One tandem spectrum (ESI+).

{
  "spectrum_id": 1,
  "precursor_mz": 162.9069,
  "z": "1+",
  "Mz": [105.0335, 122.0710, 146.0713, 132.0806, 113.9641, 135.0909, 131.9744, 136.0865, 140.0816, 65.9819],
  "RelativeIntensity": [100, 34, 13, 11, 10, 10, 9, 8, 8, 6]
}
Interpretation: Reads as inorganic or metal-containing ion. This scan alone may not settle the call. Estimated probability 0.78. Retention 8.6 min.

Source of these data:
Sample origin: Homo sapiens
MS platform: Q Exactive
Preparation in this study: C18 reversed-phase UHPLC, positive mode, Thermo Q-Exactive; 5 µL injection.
Sample: time: 12:00; method: C18 reversed-phase, positive mode, Q Exactive
Data set: SEED - - part 1 Jan 2018
Keywords: SEED, Human
Accession: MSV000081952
